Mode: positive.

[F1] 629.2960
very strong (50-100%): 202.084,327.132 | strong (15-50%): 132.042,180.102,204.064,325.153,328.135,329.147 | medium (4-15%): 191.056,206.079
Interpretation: C33H42N4NaO7+; most likely C33H42N4O7 as [M+Na]+. No structure assigned. RT 3.6 min.

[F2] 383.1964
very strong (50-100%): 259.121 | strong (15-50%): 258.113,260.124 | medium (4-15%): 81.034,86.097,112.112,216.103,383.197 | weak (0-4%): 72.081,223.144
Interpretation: Tentative composition C22H27N2O4+. RT 3.6 min.

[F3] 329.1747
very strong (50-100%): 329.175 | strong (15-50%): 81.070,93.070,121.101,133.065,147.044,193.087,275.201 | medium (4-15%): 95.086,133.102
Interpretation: Small ions: 133.102 C10H13+, 121.101 C9H13+, 95.086 C7H11+, 93.070 C7H9+, 81.070 C6H9+. No confident formula. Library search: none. RT 3.6 min.

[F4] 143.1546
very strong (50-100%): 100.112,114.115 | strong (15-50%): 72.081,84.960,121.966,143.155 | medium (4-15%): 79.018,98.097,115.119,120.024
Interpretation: Precursor loses C2H7N to 98.097. C8H19N2+; most likely C8H18N2 as [M+H]+. No structure assigned. RT 3.6 min.

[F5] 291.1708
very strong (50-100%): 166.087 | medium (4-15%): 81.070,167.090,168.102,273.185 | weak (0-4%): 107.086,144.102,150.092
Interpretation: Tentative composition C16H23N2O3+. Possibly formed in the source. RT 3.6 min.

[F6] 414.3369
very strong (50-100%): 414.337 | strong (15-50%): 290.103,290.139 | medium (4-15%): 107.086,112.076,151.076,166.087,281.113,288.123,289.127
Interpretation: Composition C27H44NO2+; not identified further. A better scan would help confirm this. RT 3.6 min.

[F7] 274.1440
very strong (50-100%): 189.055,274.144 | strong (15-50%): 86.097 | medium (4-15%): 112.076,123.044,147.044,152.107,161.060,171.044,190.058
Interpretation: Tentatively O=C(C=CC=Cc1ccc(O)c(O)c1)N1CCCCC1 (C16H19NO3, [M+H]+). RT 3.6 min.
Ranked candidates for C16H19NO3 [M+H]+: O=C(C=CC=Cc1ccc(O)c(O)c1)N1CCCCC1, p=0.66 | none of these, p=0.34

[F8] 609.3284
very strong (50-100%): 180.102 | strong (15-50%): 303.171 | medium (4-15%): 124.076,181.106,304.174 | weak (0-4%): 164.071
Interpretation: Tentative composition C33H45N4O7+. RT 3.7 min.

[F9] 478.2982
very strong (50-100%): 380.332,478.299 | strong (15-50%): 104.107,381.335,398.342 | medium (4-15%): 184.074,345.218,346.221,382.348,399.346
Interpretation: Precursor loses SO3 to 398.342. Tentative composition C27H44NO4S+. RT 3.7 min.

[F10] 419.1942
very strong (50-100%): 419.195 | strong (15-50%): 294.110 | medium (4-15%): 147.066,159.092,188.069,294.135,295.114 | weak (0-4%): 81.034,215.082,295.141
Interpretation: Tentative composition C23H28N2NaO4+. RT 3.7 min.

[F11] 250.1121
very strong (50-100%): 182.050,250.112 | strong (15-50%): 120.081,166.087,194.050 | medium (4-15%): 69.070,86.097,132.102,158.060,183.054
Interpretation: Precursor loses C4H8 to 194.050, C5H8 to 182.050. Tentatively N-(3-methylbut-2-enyl)-2-methylsulfanyl-7H-purin-6-amine, CSc1nc(NCC=C(C)C)c2[nH]cnc2n1 (C11H15N5S, [M+H]+). RT 3.7 min.
Ranked candidates for C11H15N5S [M+H]+: N-(3-methylbut-2-enyl)-2-methylsulfanyl-7H-purin-6-amine, CSc1nc(NCC=C(C)C)c2[nH]cnc2n1, p=0.57 | none of these, p=0.43

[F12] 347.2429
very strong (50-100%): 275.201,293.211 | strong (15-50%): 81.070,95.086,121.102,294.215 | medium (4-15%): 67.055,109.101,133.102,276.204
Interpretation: Precursor loses 3 H2O to 293.211. C18H35O6+; most likely C18H34O6 as [M+H]+. No structure assigned. RT 3.8 min.
Ranked candidates for C18H34O6 [M+H]+: Phloionic acid, O=C(O)CCCCCCCC(O)C(O)CCCCCCCC(=O)O, p=0.30 | none of these, p=0.70

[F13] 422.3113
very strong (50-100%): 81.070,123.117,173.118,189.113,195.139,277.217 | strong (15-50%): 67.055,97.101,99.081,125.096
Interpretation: Likely the lipid MG 18:1;O3 (C21H40O7, [M+NH4]+). RT 3.8 min.

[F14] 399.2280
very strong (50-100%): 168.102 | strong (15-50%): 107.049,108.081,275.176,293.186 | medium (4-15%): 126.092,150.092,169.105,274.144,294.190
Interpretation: C23H31N2O4+; most likely C23H30N2O4 as [M+H]+. No structure assigned. RT 3.8 min.

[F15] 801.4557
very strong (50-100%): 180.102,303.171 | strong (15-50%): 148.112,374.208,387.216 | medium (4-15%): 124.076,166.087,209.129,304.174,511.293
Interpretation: Small ions: 148.112 C10H14N+, 124.076 C7H10NO+. No confident formula. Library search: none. RT 3.8 min.

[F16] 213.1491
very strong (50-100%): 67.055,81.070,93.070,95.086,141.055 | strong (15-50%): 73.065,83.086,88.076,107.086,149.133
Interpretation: Precursor loses CH2O2 + H2O to 149.133. Small ions: 149.133 C11H17+, 141.055 C7H9O3+, 107.086 C8H11+, 95.086 C7H11+, 93.070 C7H9+, 81.070 C6H9+, 73.065 C4H9O+, 67.055 C5H7+. No confident formula. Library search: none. RT 3.9 min.

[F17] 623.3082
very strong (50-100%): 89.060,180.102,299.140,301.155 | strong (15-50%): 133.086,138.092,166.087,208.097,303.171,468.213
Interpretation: Tentative composition C33H43N4O8+. RT 3.9 min.

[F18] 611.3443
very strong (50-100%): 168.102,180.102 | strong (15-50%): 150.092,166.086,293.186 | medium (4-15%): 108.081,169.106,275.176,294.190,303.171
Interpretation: Tentative composition C33H47N4O7+. Likely class: Tetrapyrroles and derivatives. RT 3.9 min.

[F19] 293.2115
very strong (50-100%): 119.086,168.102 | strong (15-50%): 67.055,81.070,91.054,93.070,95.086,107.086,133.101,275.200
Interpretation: Precursor loses H2O to 275.200. Composition C18H29O3+; not identified further. RT 4.0 min.

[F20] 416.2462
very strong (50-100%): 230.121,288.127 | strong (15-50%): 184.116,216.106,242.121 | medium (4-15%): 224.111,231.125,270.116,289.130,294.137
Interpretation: Ranked ion formulas (unconfirmed): C21H38NO5S+ (score 0.73, explains 91%). If right, neutral C21H37NO5S, [M+H]+. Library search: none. RT 4.0 min.

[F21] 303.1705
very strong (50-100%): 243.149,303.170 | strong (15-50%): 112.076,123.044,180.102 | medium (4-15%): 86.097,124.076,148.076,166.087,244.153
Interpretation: Precursor loses C2H4O2 to 243.149. Composition C17H23N2O3+; not identified further. A better scan would help confirm this. RT 4.0 min.

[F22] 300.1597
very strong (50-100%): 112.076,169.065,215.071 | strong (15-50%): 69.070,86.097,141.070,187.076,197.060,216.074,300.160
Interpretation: Tentatively O=C(C=CC=CC=Cc1ccc(O)c(O)c1)N1CCCCC1 (C18H21NO3, [M+H]+). RT 4.0 min.
Ranked candidates for C18H21NO3 [M+H]+: O=C(C=CC=CC=Cc1ccc(O)c(O)c1)N1CCCCC1, p=0.56 | none of these, p=0.44

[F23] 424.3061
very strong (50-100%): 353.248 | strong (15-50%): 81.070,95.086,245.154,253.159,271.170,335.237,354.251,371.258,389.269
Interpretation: Precursor loses H2O + NH3 to 389.269. Tentatively 7-Ketodeoxycholic acid, CC(CCC(=O)O)C1CCC2C3C(=O)CC4CC(O)CCC4(C)C3CC(O)C12C (C24H38O5, [M+NH4]+). RT 4.0 min.
Ranked candidates for C24H38O5 [M+NH4]+: 7-Ketodeoxycholic acid, CC(CCC(=O)O)C1CCC2C3C(=O)CC4CC(O)CCC4(C)C3CC(O)C12C, p=0.64 | none of these, p=0.36

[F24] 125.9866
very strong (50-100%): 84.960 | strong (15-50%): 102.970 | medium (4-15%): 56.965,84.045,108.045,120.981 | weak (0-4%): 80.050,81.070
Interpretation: Probably not a sample metabolite as such: calcium adduct ion, CaC3H4NO2+. RT 4.0 min.

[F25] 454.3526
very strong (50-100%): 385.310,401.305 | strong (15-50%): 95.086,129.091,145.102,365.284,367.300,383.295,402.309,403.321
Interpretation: Tentative composition C26H48NO5+. RT 4.1 min.

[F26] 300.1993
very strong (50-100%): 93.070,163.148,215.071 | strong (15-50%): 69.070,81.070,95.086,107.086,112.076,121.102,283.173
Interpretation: Precursor loses NH3 to 283.173. Tentative composition C16H30NO2S+. RT 4.1 min.

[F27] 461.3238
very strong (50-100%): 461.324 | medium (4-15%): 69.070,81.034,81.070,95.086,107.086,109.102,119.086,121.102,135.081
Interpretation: C26H46NaO5+; most likely C26H46O5 as [M+Na]+. No structure assigned. This ion alone may not settle the call. RT 4.2 min.

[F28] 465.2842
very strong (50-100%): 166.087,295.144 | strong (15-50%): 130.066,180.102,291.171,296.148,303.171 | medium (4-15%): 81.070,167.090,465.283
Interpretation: Small ions: 130.066 C9H8N+, 81.070 C6H9+. No confident formula. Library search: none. RT 4.2 min.

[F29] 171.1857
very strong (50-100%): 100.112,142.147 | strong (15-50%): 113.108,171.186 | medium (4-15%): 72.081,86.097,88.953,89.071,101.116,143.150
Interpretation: C10H23N2+; most likely C10H22N2 as [M+H]+. No structure assigned. RT 4.2 min.
Ranked candidates for C10H22N2 [M+H]+: N,N,N',N'-tetraethylethene-1,2-diamine, CCN(C=CN(CC)CC)CC, p=0.17 | none of these, p=0.83

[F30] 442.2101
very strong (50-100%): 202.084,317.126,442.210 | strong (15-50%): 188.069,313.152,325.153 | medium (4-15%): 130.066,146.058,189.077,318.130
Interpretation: C25H29N3NaO3+; most likely C25H29N3O3 as [M+Na]+. No structure assigned. RT 4.2 min.

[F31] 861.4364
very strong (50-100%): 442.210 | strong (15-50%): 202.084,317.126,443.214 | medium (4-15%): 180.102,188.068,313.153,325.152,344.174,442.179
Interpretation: Tentative composition C50H58N6NaO6+. RT 4.2 min.

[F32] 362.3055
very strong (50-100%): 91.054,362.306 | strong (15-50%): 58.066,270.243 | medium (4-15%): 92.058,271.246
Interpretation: [M]+ of C23H40NO2; probably C[N+](C)(CCCCCCCCCCCCCC(=O)O)Cc1ccccc1 or a near isomer. RT 4.2 min.
Ranked candidates for C23H40NO2 [M]+: C[N+](C)(CCCCCCCCCCCCCC(=O)O)Cc1ccccc1, p=0.77 | none of these, p=0.23

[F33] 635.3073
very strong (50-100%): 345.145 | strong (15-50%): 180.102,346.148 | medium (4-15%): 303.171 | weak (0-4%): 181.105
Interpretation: C34H43N4O8+; most likely C34H42N4O8 as [M+H]+. No structure assigned. RT 4.2 min.

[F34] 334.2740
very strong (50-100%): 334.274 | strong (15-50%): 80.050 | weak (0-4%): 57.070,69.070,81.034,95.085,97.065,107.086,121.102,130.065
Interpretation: C21H36NO2+; most likely C21H36NO2 as [M]+. No structure assigned. RT 4.2 min.
Ranked candidates for C21H36NO2 [M]+: 16-pyridin-1-ium-1-ylhexadecanoic acid, O=C(O)CCCCCCCCCCCCCCC[n+]1ccccc1, p=0.31 | none of these, p=0.69

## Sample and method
Organism or sample type: Homo sapiens
MS platform: Q Exactive
Study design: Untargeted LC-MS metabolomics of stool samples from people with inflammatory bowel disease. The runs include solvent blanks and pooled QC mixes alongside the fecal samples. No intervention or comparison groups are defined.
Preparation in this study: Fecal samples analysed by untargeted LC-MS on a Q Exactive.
Material: feces
Clinical group: inflammatory bowel disease
Study: IBD Stool Samples Metabolomics
Repository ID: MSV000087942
